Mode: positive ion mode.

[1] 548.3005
119.086 36 C9H11+
133.065 8 C9H9O+
263.128 10 C15H19O4+
307.118 4
397.201 10 C24H29O5+
411.180 5 C24H27O6+
489.286 5
531.274 100 C33H39O6+ (loss of NH3)
548.302 4 precursor
What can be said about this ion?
C33H42NO6+; most likely C33H38O6 as [M+NH4]+. No structure assigned. Retention time: 2.2 min.

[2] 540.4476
89.061 4
133.086 11
177.112 5
221.139 1
239.148 1
283.177 2 C12H27O7+
327.202 46 C14H31O8+
523.421 8 C28H59O8+ (loss of NH3)
527.379 2
540.448 100 precursor
Identity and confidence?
C28H62NO8+; most likely C28H58O8 as [M+NH4]+. No structure assigned. Retention time: 2.4 min.
Chance of each structure for C28H58O8 [M+NH4]+: 26% CCCCCCCCCCCCCCOCCOCCOCCOCCOCCOCCOCCO | 6% CCCCCCCCCCCCC(C)OCCOCCOCCOCCOCCOCCOCCO (in silico) | 68% none of these

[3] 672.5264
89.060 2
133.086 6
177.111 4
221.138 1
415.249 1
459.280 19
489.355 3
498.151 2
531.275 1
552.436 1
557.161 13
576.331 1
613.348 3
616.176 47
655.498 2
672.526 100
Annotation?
C34H74NO11+; most likely C34H70O11 as [M+NH4]+. No structure assigned. Retention time: 2.3 min.

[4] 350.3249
89.061 16
133.086 6
151.097 100 C6H15O4+
333.301 22 C19H41O4+ (loss of NH3)
350.327 16 precursor
Annotation?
[M+NH4]+ of C19H40O4; a weak lead is 2-[2-(2-tridecoxyethoxy)ethoxy]ethanol, CCCCCCCCCCCCCOCCOCCOCCO or something close to it. Likely class: Organooxygen compounds. Retention time: 2.3 min.
Chance of each structure for C19H40O4 [M+NH4]+: 51% 2-[2-(2-tridecoxyethoxy)ethoxy]ethanol, CCCCCCCCCCCCCOCCOCCOCCO | 49% none of these

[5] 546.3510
86.098 1
146.982 7 C2H5NaO4P+
341.306 11 C21H41O3+
487.281 38 C23H45NaO7P+ (loss of C3H9N)
544.611 1
546.354 100 precursor
Annotation?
Likely the lipid LPC 18:0 (C26H54NO7P, [M+Na]+). Retention time: 2.3 min.

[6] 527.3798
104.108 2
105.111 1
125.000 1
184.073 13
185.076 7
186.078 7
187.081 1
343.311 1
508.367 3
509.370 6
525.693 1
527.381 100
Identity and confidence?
Mass differences fit H2O to 509.370. Low-mass fragments fit 104.108 C5H14NO+. Often a marker: 104.108 (choline); isomers are possible. Ranked ion formulas (unconfirmed): C25H56N2O7P+, score 0.38. Retention time: 2.4 min.

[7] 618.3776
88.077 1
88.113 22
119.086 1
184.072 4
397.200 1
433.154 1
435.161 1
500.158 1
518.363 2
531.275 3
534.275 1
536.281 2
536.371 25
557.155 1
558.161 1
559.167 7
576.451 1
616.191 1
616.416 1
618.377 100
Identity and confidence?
Low-mass fragments fit 88.113 C5H14N+. Ranked ion formulas (unconfirmed): C38H52NO6+, score 0.12. Retention time: 2.2 min.

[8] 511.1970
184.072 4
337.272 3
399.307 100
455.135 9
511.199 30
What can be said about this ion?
Ion formula probably C23H38NaO7P2+. Another ion of the same compound would help confirm this. Some main peaks are unassigned, so the spectrum may be mixed. Retention time: 2.2 min.

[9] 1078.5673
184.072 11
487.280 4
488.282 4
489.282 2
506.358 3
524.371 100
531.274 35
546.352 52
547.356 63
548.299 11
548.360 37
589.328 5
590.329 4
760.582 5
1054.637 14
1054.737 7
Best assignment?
Ion formula probably C66H80NO12+. Another ion of the same compound would help confirm this. Some main peaks are unassigned, so the spectrum may be mixed. Retention time: 2.2 min.

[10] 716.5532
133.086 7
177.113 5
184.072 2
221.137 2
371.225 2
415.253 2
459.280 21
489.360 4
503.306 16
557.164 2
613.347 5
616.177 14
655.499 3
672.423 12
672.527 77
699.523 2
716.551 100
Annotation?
Ion formula probably C36H78NO12+. Retention time: 2.3 min.

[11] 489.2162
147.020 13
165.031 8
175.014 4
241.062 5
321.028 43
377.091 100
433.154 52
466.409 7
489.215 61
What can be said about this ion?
Mass differences fit C4H8 to 433.154. Ranked ion formulas (unconfirmed): C23H39O7P2+, score 0.13. Retention time: 2.2 min.

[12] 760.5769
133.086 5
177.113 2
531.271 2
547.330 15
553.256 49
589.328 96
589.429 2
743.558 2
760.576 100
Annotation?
Ion formula probably C38H82NO13+. Some main peaks are unassigned, so the spectrum may be mixed. Retention time: 2.2 min.

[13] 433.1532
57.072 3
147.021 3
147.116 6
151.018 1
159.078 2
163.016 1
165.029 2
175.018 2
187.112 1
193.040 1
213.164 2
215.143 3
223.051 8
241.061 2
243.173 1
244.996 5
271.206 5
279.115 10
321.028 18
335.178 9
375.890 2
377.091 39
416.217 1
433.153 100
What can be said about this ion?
Mass differences fit C4H8 to 377.091, H3PO4 to 335.178. Ranked ion formulas (unconfirmed): C21H26N2O6P+, score 0.09. Retention time: 2.1 min.

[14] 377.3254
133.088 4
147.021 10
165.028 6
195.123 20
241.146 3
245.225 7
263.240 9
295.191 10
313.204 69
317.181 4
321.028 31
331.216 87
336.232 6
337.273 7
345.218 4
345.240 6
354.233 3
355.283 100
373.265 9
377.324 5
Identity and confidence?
Ion formula probably C21H45O5+. A better scan would help confirm this. Retention time: 2.2 min.

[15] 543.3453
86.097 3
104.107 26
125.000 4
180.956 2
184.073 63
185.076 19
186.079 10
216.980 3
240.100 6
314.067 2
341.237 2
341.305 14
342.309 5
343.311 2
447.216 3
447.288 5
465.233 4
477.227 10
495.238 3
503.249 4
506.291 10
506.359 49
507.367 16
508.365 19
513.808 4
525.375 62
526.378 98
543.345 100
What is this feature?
Mass differences fit HCl to 507.367. Low-mass fragments fit 104.107 C5H14NO+. Often a marker: 104.107 (choline); isomers are possible. Retention time: 2.5 min.

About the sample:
Source: Mus musculus
Time: 10 months
Material: plasma
Treatment: maternal control diet, no BPA
Project: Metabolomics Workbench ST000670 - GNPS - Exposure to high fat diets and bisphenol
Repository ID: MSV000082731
